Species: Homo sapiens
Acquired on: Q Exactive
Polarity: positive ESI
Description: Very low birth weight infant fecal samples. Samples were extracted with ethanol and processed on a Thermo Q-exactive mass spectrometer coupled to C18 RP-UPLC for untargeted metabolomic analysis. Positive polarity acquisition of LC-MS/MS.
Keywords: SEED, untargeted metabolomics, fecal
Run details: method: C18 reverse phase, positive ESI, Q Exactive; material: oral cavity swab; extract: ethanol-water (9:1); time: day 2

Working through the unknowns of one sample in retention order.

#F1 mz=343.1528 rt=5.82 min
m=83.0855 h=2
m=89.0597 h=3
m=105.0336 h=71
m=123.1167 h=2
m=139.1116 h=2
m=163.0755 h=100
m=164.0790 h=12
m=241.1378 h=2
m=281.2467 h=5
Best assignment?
[M+H]+ of C20H22O5; best candidate, uncertain: Di(propylene glycol) dibenzoate, CC(COCC(C)OC(=O)c1ccccc1)OC(=O)c1ccccc1. This scan alone may not settle the call. Confidence 0.55.
Structure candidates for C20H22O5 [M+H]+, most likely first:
- Di(propylene glycol) dibenzoate, CC(COCC(C)OC(=O)c1ccccc1)OC(=O)c1ccccc1, p=55%
- 2-(2-benzoyloxypropoxy)propyl benzoate, CC(COC(=O)c1ccccc1)OCC(C)OC(=O)c1ccccc1, p=9%
- 3-(3-benzoyloxypropoxy)propyl benzoate, O=C(OCCCOCCCOC(=O)c1ccccc1)c1ccccc1, p=8%
- 2-(1-benzoyloxypropan-2-yloxy)propyl benzoate, CC(COC(=O)c1ccccc1)OC(C)COC(=O)c1ccccc1, p=7%
- none of these, p=21%
Peak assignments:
- 105.0336 = C7H5O+
- 163.0755 = C10H11O2+ (C10H12O3 lost)

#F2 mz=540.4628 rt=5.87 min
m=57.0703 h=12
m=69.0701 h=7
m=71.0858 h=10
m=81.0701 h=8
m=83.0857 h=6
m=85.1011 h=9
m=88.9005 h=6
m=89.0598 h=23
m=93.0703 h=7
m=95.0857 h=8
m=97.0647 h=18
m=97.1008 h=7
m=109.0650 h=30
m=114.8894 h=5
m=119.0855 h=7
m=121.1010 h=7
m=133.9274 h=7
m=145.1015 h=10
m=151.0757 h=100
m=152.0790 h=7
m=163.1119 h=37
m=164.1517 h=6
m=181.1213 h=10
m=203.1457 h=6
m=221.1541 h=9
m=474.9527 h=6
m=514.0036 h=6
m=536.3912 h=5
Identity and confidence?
Ion formula probably C32H62NO5+. Another ion of the same compound would help confirm this. Confidence 0.70.
Peak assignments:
- 57.0703 = C4H9+
- 69.0701 = C5H9+
- 71.0858 = C5H11+
- 81.0701 = C6H9+
- 83.0857 = C6H11+
- 85.1011 = C6H13+
- 93.0703 = C7H9+
- 95.0857 = C7H11+
- 97.0647 = C6H9O+
- 97.1008 = C7H13+
- 109.0650 = C7H9O+
- 119.0855 = C9H11+
- 121.1010 = C9H13+
- 145.1015 = C11H13+
- 151.0757 = C9H11O2+
- 163.1119 = C11H15O+
- 181.1213 = C11H17O2+
- 221.1541 = C14H21O2+

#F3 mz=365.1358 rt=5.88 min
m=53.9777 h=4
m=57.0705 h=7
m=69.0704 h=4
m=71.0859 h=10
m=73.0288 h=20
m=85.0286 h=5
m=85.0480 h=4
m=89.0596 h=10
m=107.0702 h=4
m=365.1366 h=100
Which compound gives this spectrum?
[M+Na]+ of C20H22O5; best candidate, uncertain: Di(propylene glycol) dibenzoate, CC(COCC(C)OC(=O)c1ccccc1)OC(=O)c1ccccc1. Another ion of the same compound would help confirm this. Confidence 0.58.
Peak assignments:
- 57.0705 = C4H9+
- 69.0704 = C5H9+
- 71.0859 = C5H11+
- 73.0288 = C3H5O2+
- 85.0286 = C4H5O2+
- 107.0702 = C4H11O3+
- 365.1366 = C20H22NaO5+ precursor

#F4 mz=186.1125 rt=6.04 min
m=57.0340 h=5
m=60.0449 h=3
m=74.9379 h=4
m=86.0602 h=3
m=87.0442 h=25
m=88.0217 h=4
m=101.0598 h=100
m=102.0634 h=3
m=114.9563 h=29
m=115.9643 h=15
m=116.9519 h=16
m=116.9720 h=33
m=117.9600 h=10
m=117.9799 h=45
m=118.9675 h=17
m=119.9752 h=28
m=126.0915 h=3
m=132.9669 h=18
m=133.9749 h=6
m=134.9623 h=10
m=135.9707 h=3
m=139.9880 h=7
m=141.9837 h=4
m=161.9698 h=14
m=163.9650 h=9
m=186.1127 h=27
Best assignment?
Ion formula probably C9H16NO3+. Some main peaks are unassigned, so the spectrum may be mixed.

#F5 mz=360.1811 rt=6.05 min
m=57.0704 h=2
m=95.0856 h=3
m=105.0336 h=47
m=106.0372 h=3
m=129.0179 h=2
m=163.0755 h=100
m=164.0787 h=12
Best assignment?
[M+NH4]+ of C20H22O5; best candidate, uncertain: Di(propylene glycol) dibenzoate, CC(COCC(C)OC(=O)c1ccccc1)OC(=O)c1ccccc1. Confidence 0.63.
Structure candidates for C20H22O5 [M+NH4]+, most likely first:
- Di(propylene glycol) dibenzoate, CC(COCC(C)OC(=O)c1ccccc1)OC(=O)c1ccccc1, p=63%
- 2-(2-benzoyloxypropoxy)propyl benzoate, CC(COC(=O)c1ccccc1)OCC(C)OC(=O)c1ccccc1, p=14%
- 2-(1-benzoyloxypropan-2-yloxy)propyl benzoate, CC(COC(=O)c1ccccc1)OC(C)COC(=O)c1ccccc1, p=6%
- 3-(3-benzoyloxypropoxy)propyl benzoate, O=C(OCCCOCCCOC(=O)c1ccccc1)c1ccccc1, p=4%
- none of these, p=13%
Peak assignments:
- 105.0336 = C7H5O+
- 163.0755 = C10H11O2+ (C10H15NO3 lost)

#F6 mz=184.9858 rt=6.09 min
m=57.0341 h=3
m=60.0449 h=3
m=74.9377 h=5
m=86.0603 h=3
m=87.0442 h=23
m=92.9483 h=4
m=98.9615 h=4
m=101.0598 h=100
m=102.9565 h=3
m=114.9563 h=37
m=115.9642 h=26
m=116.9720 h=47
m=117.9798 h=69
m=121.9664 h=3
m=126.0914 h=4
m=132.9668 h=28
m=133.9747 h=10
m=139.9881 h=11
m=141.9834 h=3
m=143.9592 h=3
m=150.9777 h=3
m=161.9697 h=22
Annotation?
Likely inorganic or metal-containing ion. Confidence 0.80.

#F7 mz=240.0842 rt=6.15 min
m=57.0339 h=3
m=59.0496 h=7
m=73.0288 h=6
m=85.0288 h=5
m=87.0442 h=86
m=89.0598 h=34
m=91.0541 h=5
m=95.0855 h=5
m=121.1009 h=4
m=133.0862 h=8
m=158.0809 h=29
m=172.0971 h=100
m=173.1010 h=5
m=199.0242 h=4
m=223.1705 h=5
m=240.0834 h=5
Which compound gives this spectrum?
Ion C9H15NNaO5+, likely [M+Na]+ of C9H15NO5; structure open. Another ion of the same compound would help confirm this. Confidence 0.76.
Peak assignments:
- 59.0496 = C3H7O+ (C6H8NNaO4 lost)
- 73.0288 = C3H5O2+ (C6H10NNaO3 lost)
- 85.0288 = C4H5O2+ (C5H10NNaO3 lost)
- 87.0442 = C4H7O2+ (C5H8NNaO3 lost)
- 89.0598 = C4H9O2+ (C5H6NNaO3 lost)
- 91.0541 = C7H7+ (C2H8NNaO5 lost)
- 95.0855 = C7H11+ (C2H4NNaO5 lost)
- 133.0862 = C6H13O3+ (C3H2NNaO2 lost)
- 158.0809 = C7H12NO3+ (C2H3NaO2 lost)
- 172.0971 = C8H14NO3+ (CHNaO2 lost)
- 240.0834 = C9H15NNaO5+ precursor

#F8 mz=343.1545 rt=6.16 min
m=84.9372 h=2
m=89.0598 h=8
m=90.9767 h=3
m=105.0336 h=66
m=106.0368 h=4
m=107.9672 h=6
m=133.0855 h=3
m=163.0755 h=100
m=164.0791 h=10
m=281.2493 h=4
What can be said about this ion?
[M+H]+ of C20H22O5; best candidate, uncertain: Di(propylene glycol) dibenzoate, CC(COCC(C)OC(=O)c1ccccc1)OC(=O)c1ccccc1. Confidence 0.60.
Structure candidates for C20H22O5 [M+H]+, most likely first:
- Di(propylene glycol) dibenzoate, CC(COCC(C)OC(=O)c1ccccc1)OC(=O)c1ccccc1, p=60%
- 2-(2-benzoyloxypropoxy)propyl benzoate, CC(COC(=O)c1ccccc1)OCC(C)OC(=O)c1ccccc1, p=11%
- 3-(3-benzoyloxypropoxy)propyl benzoate, O=C(OCCCOCCCOC(=O)c1ccccc1)c1ccccc1, p=10%
- 2-(1-benzoyloxypropan-2-yloxy)propyl benzoate, CC(COC(=O)c1ccccc1)OC(C)COC(=O)c1ccccc1, p=9%
- none of these, p=10%
Peak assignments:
- 105.0336 = C7H5O+
- 163.0755 = C10H11O2+ (C10H12O3 lost)

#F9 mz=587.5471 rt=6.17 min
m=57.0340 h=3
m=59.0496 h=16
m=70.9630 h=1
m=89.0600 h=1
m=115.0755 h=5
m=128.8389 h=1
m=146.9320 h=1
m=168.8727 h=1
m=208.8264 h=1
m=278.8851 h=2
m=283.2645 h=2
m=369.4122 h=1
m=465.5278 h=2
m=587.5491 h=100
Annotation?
Likely N-[2-(hexadecanoylamino)ethyl]octadecanamide, CCCCCCCCCCCCCCCCCC(=O)NCCNC(=O)CCCCCCCCCCCCCCC or a close isomer (C36H72N2O2, [M+Na]+). Class: Fatty Acyls. Another ion of the same compound would help confirm this. Confidence 0.73.
Peak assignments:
- 57.0340 = C3H5O+
- 59.0496 = C3H7O+
- 115.0755 = C6H11O2+
- 283.2645 = C18H35O2+
- 587.5491 = C36H72N2NaO2+ precursor

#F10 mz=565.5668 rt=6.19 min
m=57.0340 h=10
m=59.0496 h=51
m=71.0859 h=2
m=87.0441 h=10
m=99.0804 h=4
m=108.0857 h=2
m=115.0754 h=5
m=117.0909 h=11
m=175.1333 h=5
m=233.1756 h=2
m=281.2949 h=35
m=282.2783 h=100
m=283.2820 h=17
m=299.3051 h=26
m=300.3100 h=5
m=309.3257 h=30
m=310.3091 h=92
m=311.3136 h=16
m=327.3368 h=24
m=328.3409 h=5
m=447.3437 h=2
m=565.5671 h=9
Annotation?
Likely N-[2-(hexadecanoylamino)ethyl]octadecanamide, CCCCCCCCCCCCCCCCCC(=O)NCCNC(=O)CCCCCCCCCCCCCCC or a close isomer (C36H72N2O2, [M+H]+). Confidence 0.78.
Structure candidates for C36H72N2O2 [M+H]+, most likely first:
- N-[2-(hexadecanoylamino)ethyl]octadecanamide, CCCCCCCCCCCCCCCCCC(=O)NCCNC(=O)CCCCCCCCCCCCCCC, p=78%
- none of these, p=22%
Peak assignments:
- 57.0340 = C3H5O+
- 59.0496 = C3H7O+
- 87.0441 = C4H7O2+
- 115.0754 = C6H11O2+
- 117.0909 = C6H13O2+
- 281.2949 = C18H37N2+
- 282.2783 = C18H36NO+
- 299.3051 = C18H39N2O+
- 309.3257 = C20H41N2+
- 310.3091 = C20H40NO+
- 327.3368 = C20H43N2O+
- 565.5671 = C36H73N2O2+ precursor

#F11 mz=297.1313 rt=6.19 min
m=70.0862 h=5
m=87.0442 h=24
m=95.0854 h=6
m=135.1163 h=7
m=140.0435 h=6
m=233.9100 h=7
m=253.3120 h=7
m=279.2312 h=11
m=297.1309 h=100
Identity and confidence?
Low-mass fragments fit 135.1163 C10H15+, 95.0854 C7H11+, 87.0442 C4H7O2+.

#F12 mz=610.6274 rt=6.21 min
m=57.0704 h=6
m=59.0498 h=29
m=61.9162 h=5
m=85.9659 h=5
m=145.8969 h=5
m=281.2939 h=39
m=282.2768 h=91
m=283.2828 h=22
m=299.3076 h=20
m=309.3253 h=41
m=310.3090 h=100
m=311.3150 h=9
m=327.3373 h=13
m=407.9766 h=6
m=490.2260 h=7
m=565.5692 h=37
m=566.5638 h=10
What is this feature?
Ion formula probably C38H80N3O2+. Another ion of the same compound would help confirm this. Confidence 0.83.
Peak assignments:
- 57.0704 = C4H9+
- 59.0498 = C3H7O+
- 281.2939 = C18H37N2+
- 299.3076 = C18H39N2O+
- 309.3253 = C20H41N2+
- 310.3090 = C20H40NO+
- 327.3373 = C20H43N2O+
- 565.5692 = C36H73N2O2+ (C2H7N lost)
- 566.5638 = C35H72N3O2+ (C3H8 lost)

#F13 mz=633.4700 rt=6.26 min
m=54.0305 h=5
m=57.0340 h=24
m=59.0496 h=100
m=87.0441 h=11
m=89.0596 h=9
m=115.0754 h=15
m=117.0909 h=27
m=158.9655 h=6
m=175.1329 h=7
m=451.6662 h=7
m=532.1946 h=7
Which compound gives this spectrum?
Ranked ion formulas (unconfirmed): C38H65O7+ 0.27; C36H66NaO7+ 0.26. Low-mass fragments fit 89.0596 C4H9O2+, 87.0441 C4H7O2+, 59.0496 C3H7O+, 57.0340 C3H5O+.

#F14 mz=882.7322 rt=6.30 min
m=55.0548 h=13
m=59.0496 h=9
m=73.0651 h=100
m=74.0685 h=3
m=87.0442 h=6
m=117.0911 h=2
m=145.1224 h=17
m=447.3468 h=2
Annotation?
Low-mass fragments fit 87.0442 C4H7O2+, 59.0496 C3H7O+, 55.0548 C4H7+.

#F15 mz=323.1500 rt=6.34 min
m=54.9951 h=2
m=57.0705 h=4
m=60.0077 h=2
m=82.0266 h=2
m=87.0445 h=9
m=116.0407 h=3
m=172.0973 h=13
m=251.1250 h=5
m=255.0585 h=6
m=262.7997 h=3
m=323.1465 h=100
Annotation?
Low-mass fragments fit 87.0445 C4H7O2+, 57.0705 C4H9+.
